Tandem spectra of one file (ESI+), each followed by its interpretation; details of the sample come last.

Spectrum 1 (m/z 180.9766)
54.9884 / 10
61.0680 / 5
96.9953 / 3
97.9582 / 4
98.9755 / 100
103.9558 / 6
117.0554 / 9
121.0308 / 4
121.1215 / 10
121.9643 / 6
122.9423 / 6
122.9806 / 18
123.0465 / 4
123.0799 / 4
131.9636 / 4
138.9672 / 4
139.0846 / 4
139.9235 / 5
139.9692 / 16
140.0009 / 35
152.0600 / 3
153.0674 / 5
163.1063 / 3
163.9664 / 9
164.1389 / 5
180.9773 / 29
Reads as inorganic or metal-containing ion. Estimated probability 0.80. It comes off at 9.5 min.

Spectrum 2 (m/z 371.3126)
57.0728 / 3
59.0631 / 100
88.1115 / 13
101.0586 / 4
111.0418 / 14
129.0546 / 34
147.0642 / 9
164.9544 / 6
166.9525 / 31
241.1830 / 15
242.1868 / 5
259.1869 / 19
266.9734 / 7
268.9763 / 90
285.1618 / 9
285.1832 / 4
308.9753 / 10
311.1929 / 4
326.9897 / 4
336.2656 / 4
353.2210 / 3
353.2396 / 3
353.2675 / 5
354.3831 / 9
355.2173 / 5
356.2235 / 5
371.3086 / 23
Best ion formula, uncertain: C22H43O4+. This spectrum alone may not be enough to confirm it. It comes off at 7.9 min.

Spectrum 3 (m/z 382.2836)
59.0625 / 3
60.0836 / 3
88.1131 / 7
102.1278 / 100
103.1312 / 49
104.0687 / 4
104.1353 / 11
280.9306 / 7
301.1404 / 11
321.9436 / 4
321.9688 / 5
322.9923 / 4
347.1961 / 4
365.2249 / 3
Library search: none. Formula: undetermined. Low-mass fragments fit 102.1278 C6H16N+, 88.1131 C5H14N+. It comes off at 9.5 min.

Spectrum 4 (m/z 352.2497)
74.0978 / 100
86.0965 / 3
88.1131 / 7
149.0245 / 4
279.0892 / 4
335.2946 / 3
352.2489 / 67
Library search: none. Tentative formulas, best first: C17H38NO4S+, score 0.51; C20H34NO4+, score 0.32. If C17H38NO4S+: peaks explained: 88.1131 C5H14N+, 74.0978 C4H12N+. It comes off at 6.3 min.

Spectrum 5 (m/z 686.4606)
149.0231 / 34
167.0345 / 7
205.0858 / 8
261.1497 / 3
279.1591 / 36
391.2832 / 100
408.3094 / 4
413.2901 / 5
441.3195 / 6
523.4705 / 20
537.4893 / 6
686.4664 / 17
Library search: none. Tentative formulas, best first: C40H64NO8+, score 0.20. It comes off at 6.5 min.

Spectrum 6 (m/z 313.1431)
91.0553 / 68 C7H7+
149.0231 / 100 C8H5O3+
205.0854 / 28 C12H13O3+
239.0727 / 4
313.1437 / 45 precursor
Likely Benzyl butyl phthalate, CCCCOC(=O)c1ccccc1C(=O)OCc1ccccc1 or a close isomer (C19H20O4, [M+H]+). Likely class: Benzene and substituted derivatives. Estimated probability 0.81. It comes off at 6.3 min.
Ranked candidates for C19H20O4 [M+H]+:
- Benzyl butyl phthalate, CCCCOC(=O)c1ccccc1C(=O)OCc1ccccc1: 45%
- something else: 55%

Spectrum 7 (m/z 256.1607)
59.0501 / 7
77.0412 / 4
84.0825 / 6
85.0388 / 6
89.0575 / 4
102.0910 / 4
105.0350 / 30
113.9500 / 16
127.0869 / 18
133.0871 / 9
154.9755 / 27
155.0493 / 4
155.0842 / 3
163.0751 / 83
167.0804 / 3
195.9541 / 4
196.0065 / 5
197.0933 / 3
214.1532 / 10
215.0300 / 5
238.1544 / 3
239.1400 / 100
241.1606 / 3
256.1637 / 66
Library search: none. Formula: undetermined. It comes off at 7.8 min.

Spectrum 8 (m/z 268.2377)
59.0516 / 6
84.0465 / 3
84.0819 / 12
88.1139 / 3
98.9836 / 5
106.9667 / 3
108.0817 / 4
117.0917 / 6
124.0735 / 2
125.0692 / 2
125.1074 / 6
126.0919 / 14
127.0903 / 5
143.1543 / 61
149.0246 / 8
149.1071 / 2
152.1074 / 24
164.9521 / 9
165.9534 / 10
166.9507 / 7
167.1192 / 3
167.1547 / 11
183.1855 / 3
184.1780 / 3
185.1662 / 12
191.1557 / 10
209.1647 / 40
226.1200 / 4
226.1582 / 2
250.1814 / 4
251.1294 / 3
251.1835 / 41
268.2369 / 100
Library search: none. Formula: undetermined. Neutral losses: C3H9N to 209.1647. Low-mass fragments fit 167.1547 C10H19N2+, 143.1543 C8H19N2+, 125.1074 C7H13N2+, 108.0817 C7H10N+, 84.0819 C5H10N+. Commonly read as 84.0819 (lysine or pipecolate immonium), though other structures fit. It comes off at 5.3 min.

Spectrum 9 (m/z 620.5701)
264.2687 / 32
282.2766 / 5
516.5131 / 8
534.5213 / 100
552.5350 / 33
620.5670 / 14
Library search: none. Tentative formulas, best first: C36H79NO4P+, score 0.16; C38H74N3O3+, score 0.08. It comes off at 7.1 min.

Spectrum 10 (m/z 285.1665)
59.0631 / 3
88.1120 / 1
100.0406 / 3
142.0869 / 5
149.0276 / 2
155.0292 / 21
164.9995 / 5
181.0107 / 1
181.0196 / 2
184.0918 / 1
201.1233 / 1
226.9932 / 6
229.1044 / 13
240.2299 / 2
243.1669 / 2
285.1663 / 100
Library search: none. Formula: undetermined. Neutral losses: C4H8 to 229.1044. Low-mass fragments fit 88.1120 C5H14N+. It comes off at 6.7 min.

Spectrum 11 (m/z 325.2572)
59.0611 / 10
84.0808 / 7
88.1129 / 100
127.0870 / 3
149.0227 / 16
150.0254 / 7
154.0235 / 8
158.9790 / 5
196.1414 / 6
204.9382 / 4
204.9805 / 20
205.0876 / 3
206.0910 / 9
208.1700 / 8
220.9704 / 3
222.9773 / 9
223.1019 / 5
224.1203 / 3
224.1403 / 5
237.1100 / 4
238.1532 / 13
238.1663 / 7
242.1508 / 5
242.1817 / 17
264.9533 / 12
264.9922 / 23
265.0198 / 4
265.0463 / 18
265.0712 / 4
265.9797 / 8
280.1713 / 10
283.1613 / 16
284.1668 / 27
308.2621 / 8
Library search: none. Formula: undetermined. Low-mass fragments fit 88.1129 C5H14N+, 84.0808 C5H10N+, 59.0611 C2H7N2+. It comes off at 8.5 min.

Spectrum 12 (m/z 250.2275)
59.0646 / 3
84.0817 / 2 C5H10N+
123.0782 / 4
124.0877 / 25 C6H10N3+
149.0957 / 2
165.1176 / 3
166.1329 / 46 C9H16N3+ (loss of C6H12)
167.1523 / 4
208.1810 / 61 C12H22N3+ (loss of C3H6)
215.1257 / 5
232.0730 / 4
250.2271 / 100 precursor
Ion C15H28N3+, likely [M+H]+ of C15H27N3; structure open. Estimated probability 0.85. It comes off at 5.4 min.

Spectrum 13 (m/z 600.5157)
133.0854 / 7
177.1115 / 4
199.1307 / 4
277.2159 / 28 C18H29O2+
291.2318 / 5 C19H31O2+
295.2253 / 40 C18H31O3+
309.2411 / 54 C19H33O3+
327.1794 / 5
327.2511 / 41 C19H35O4+
415.2524 / 28
425.3227 / 6
453.3579 / 8
565.4824 / 13 C35H65O5+ (loss of H2O + NH3)
583.4897 / 100 C35H67O6+ (loss of NH3)
Best ion formula, uncertain: C35H70NO6+. Estimated probability 0.70. It comes off at 6.0 min.

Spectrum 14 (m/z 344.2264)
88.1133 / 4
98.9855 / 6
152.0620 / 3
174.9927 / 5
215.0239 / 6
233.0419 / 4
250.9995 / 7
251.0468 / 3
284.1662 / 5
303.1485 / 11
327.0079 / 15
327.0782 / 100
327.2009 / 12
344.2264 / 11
Best ion formula, uncertain: C14H34NO8+. This spectrum alone may not be enough to confirm it. Much of the strong signal is not assigned to this ion. It comes off at 7.8 min.

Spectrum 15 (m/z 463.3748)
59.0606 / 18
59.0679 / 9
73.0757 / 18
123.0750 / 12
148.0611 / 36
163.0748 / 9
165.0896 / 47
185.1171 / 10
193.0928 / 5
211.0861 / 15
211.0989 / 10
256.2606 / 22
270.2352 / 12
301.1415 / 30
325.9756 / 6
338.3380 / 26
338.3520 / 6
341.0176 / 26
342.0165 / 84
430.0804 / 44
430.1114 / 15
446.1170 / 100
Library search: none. Formula: undetermined. Low-mass fragments fit 73.0757 C3H9N2+, 59.0606 C2H7N2+. It comes off at 6.3 min.

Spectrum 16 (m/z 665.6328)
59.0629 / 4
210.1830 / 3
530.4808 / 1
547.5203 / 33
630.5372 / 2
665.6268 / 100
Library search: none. Tentative formulas, best first: C45H81N2O+, score 0.21. It comes off at 5.7 min.

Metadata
Method: QTOF positive mode
Run type: standard
Material: lipid standards
Data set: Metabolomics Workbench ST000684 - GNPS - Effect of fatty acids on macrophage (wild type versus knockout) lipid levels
